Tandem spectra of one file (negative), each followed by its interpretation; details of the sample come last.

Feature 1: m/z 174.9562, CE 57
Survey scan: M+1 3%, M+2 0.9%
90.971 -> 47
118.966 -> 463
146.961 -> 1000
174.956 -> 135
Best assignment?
Probably not a sample metabolite as such: calcium adduct ion, CaC3H3O6-. Retention 10.6 min.

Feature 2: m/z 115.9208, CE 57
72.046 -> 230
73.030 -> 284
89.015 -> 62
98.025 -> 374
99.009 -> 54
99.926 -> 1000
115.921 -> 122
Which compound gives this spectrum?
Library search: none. No formula scored well. The spectrum may be mixed. Retention 10.6 min.

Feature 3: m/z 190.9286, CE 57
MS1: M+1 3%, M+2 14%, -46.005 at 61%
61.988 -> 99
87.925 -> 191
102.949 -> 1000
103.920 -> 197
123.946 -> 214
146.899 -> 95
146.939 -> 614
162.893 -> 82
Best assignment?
Reads as inorganic or metal-containing ion. Retention 10.6 min.

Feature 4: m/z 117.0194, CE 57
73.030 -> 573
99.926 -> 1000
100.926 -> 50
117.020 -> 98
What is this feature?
Likely Succinic acid, O=C(O)CCC(=O)O (C4H6O4, [M-H]-). The spectrum may be mixed. Retention 10.7 min.

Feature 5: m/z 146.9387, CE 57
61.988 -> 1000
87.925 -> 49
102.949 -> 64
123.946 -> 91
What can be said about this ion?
Reads as inorganic or metal-containing ion. The spectrum may be mixed. Retention 10.7 min.

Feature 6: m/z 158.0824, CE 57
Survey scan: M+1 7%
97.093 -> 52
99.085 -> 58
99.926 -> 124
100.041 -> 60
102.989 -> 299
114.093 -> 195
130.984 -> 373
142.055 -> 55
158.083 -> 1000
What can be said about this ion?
C7H12NO3-; most likely C7H13NO3 as [M-H]-. No structure assigned. Retention 10.7 min.

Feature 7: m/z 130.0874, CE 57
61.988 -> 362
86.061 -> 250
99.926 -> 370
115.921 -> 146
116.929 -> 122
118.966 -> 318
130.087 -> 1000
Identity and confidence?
Ion formula probably C6H12NO2-. Some main peaks are unassigned, so the spectrum may be mixed. The spectrum may be mixed. Retention 10.7 min.

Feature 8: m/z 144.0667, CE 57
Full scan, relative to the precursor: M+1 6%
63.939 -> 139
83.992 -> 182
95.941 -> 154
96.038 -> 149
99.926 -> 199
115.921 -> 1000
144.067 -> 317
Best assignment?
Ion formula C6H10NO3-; adduct and structure open. This scan alone may not settle the call. Some main peaks are unassigned, so the spectrum may be mixed. Retention 10.7 min.

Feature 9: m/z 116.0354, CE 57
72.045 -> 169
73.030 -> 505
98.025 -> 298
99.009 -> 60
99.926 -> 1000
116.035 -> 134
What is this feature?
Ion formula C4H6NO3-; adduct and structure open. The spectrum may be mixed. Retention 10.7 min.

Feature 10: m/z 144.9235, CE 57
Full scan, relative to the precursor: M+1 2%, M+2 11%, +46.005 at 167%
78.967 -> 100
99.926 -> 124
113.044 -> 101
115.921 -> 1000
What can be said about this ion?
Reads as inorganic or metal-containing ion. Retention 10.7 min.

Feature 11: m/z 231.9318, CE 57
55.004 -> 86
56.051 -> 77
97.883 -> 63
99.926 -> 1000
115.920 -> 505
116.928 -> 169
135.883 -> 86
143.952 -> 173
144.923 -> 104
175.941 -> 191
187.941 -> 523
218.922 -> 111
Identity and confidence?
Reads as inorganic or metal-containing ion. Retention 10.7 min.

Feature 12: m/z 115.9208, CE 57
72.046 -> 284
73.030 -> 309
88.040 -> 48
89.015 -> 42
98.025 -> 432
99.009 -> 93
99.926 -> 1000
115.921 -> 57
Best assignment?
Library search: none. No formula scored well. The spectrum may be mixed. Retention 10.7 min.

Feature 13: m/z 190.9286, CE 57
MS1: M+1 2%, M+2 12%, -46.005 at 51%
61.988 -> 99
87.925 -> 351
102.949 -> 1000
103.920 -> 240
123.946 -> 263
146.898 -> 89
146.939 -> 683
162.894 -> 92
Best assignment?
Reads as inorganic or metal-containing ion. Retention 10.7 min.

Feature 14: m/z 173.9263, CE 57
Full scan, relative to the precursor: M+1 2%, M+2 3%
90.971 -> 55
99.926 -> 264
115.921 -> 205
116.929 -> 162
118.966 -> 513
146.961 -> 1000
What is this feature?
Reads as inorganic or metal-containing ion. Retention 10.7 min.

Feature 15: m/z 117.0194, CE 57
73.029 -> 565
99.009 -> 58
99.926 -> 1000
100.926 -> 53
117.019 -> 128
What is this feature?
Likely Succinic acid, O=C(O)CCC(=O)O (C4H6O4, [M-H]-). The spectrum may be mixed. Retention 10.7 min.

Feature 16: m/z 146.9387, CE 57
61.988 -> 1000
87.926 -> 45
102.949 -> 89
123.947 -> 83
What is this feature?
Reads as inorganic or metal-containing ion. The spectrum may be mixed. Retention 10.7 min.

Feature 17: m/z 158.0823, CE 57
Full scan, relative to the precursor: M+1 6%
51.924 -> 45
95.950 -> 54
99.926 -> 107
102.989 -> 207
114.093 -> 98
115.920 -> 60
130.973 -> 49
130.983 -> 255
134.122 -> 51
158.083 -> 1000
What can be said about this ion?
C7H12NO3-; most likely C7H13NO3 as [M-H]-. No structure assigned. Retention 10.7 min.

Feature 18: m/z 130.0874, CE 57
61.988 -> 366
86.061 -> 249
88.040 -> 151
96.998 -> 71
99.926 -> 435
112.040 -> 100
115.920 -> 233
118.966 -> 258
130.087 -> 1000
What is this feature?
Ion formula C6H12NO2-; adduct and structure open. The spectrum may be mixed. Retention 10.7 min.

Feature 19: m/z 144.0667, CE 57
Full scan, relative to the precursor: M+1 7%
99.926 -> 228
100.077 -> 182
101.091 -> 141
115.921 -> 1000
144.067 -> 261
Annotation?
Ion formula probably C6H10NO3-. Some main peaks are unassigned, so the spectrum may be mixed. Retention 10.8 min.

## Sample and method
Study organism: Eggerthella lenta
Mass spectrometer: Thermo Q Exactive HF hybrid Orbitrap
Sample metadata: arg group: HR; chromatography: HILIC; ACQUITY UPLC BEH Amide (150 x 2.1mm,1.7um); time: 56; sample: HR_c_TP4i_1; time point: TP4
Study: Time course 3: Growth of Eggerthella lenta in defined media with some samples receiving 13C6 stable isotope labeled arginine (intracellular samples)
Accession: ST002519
